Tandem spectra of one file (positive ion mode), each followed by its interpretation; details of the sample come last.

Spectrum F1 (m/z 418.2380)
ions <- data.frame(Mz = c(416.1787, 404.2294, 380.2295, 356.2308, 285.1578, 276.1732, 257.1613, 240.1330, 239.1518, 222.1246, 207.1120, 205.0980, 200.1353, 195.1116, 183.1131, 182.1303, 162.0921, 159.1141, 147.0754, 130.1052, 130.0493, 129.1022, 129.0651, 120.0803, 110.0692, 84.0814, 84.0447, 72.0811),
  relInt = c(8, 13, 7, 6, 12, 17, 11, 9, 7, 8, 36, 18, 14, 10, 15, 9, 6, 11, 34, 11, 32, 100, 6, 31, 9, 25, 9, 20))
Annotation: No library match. No formula scored well. Low-mass fragments fit 130.0493 C5H8NO3+, 120.0803 C8H10N+, 84.0814 C5H10N+, 84.0447 C4H6NO+, 72.0811 C4H10N+. Possible markers: 120.0803 (phenylalanine immonium), 84.0814 (lysine or pipecolate immonium). Retention time: 3.1 min.

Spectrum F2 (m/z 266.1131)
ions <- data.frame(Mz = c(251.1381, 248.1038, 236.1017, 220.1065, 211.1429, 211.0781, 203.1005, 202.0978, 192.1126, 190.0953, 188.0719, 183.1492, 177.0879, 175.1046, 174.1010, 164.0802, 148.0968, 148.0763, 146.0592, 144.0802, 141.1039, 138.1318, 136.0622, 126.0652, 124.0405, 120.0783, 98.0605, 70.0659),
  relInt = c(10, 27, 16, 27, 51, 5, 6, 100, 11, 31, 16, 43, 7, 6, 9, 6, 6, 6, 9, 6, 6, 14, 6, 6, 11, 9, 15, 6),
  label = c(NA, "C12H14N3O3+ (loss of H2O)", "C11H14N3O3+ (loss of CH2O)", "C11H14N3O2+ (loss of CH2O2)", NA, NA, NA, "C11H12N3O+ (loss of CH2O2 + H2O)", "C10H14N3O+ (loss of C2H2O3)", "C10H12N3O+ (loss of C2H4O3)", NA, NA, "C6H13N2O4+ (loss of C6H3N)", NA, "C10H12N3+ (loss of C2H4O4)", "C8H10N3O+", NA, "C9H10NO+", "C9H8NO+", "C10H10N+", NA, NA, NA, "C5H8N3O+", NA, NA, "C5H8NO+", "C4H8N+"))
Annotation: Ion formula probably C12H16N3O4+. Retention time: 0.9 min.

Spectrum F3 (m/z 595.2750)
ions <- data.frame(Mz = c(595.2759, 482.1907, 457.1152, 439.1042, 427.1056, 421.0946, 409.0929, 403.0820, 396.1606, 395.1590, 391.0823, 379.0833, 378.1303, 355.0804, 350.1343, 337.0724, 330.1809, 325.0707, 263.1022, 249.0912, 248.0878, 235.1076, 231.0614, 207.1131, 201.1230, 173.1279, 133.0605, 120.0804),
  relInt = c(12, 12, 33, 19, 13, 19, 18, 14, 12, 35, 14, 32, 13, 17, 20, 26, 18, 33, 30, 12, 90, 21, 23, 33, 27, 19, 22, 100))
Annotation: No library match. No formula scored well. Low-mass fragments fit 120.0804 C8H10N+. Possible markers: 120.0804 (phenylalanine immonium). Retention time: 3.3 min.

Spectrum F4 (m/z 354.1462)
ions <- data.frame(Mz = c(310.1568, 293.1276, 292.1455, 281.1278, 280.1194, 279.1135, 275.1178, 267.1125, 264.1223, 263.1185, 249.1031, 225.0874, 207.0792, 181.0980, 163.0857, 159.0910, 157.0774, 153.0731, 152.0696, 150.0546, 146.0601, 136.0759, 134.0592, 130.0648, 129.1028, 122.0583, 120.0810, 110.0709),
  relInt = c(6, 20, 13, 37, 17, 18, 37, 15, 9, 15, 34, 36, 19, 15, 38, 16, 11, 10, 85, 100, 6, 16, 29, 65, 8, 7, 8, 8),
  label = c(NA, "C18H17N2O2+ (loss of CH3NO2)", "C18H18N3O+ (loss of CH2O3)", "C17H17N2O2+ (loss of C2H3NO2)", NA, "C17H15N2O2+ (loss of C2H5NO2)", "C18H15N2O+ (loss of CH5NO3)", "C16H15N2O2+ (loss of C3H5NO2)", NA, "C17H15N2O+ (loss of C2H5NO3)", "C16H13N2O+", "C10H13N2O4+", "C15H11O+", "C9H13N2O2+", "C9H11N2O+", "C10H11N2+", NA, NA, "C8H10NO2+", "C8H8NO2+", "C9H8NO+", "C8H10NO+", "C8H8NO+", "C9H8N+", "C6H13N2O+", "C7H8NO+", "C8H10N+", "C5H8N3+"))
Annotation: C19H20N3O4+; most likely C19H19N3O4 as [M+H]+. No structure assigned. Retention time: 3.2 min.
Possible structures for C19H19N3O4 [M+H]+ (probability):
Cc1ncc(CO)c(C2NC(C(=O)O)Cc3c2[nH]c2ccccc32)c1O, p=0.46
Cc1ncc(CO)c(C=NC(Cc2c[nH]c3ccccc23)C(=O)O)c1O, p=0.09
O=C(O)C1=CC(=CC=NC(Cc2c[nH]c3ccccc23)C(=O)O)CCN1, p=0.03
not listed, p=0.42

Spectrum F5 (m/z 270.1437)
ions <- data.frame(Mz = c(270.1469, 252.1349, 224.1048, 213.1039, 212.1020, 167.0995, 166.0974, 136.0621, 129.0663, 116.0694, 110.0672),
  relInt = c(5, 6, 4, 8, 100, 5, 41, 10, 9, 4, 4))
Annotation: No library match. Ranked ion formulas (unconfirmed): C12H20N3O4+ 0.85. Top candidate: [M+H]+ of C12H19N3O4. If C12H20N3O4+: fragment formulas: 252.1349 C12H18N3O3+, 212.1020 C9H14N3O3+, 166.0974 C8H12N3O+, 129.0663 C5H9N2O2+. Retention time: 0.7 min.

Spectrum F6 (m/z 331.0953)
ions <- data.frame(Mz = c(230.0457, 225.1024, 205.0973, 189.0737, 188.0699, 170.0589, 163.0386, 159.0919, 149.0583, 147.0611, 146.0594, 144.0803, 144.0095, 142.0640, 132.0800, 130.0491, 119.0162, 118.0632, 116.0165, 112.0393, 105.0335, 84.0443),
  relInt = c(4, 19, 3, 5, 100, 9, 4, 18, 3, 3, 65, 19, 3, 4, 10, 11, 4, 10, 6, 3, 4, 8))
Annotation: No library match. Ranked ion formulas (unconfirmed): C13H19N2O6S+ 0.17. Low-mass fragments fit 144.0803 C10H10N+, 84.0443 C4H6NO+. Retention time: 2.5 min.

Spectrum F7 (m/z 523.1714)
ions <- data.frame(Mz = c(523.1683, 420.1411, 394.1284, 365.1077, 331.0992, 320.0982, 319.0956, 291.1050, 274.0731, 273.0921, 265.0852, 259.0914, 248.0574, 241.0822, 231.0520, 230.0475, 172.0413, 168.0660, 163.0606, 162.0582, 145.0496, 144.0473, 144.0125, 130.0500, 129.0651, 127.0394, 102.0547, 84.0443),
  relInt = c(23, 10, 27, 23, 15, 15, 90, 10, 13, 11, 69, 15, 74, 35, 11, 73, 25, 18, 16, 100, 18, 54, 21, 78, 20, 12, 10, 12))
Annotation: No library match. No formula scored well. Losses from the precursor: C5H7NO3 to 394.1284. Low-mass fragments fit 102.0547 C4H8NO2+, 84.0443 C4H6NO+. Retention time: 0.7 min.

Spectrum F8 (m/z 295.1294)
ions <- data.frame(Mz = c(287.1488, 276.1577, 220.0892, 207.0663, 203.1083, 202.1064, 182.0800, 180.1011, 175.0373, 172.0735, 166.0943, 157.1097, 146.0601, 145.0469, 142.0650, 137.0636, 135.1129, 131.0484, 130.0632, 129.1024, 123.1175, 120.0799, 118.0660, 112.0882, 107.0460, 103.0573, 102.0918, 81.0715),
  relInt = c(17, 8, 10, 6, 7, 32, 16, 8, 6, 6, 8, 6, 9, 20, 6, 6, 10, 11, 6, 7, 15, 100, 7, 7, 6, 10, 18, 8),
  label = c(NA, NA, NA, NA, NA, "C9H16NO4+ (loss of C5H3NO)", "C9H12NO3+", "C10H14NO2+", "C10H7O3+", "C11H10NO+", NA, NA, "C9H8NO+", NA, "C10H8N+", NA, NA, "C9H7O+", "C9H8N+", "C6H13N2O+", "C9H15+", "C8H10N+", "C8H8N+", NA, "C2H7N2O3+", NA, "C5H12NO+", NA))
Annotation: C14H19N2O5+; most likely C14H18N2O5 as [M+H]+. No structure assigned. Likely class: Carboxylic acids and derivatives. Retention time: 3.1 min.

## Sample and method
Source given for the study: food metagenome
MS platform: maXis
Preparation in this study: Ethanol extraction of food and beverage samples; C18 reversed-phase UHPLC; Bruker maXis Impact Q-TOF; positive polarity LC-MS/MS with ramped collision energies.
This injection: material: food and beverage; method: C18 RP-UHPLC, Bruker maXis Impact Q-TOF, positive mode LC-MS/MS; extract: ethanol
Project: Global Foodomics dataset 3500
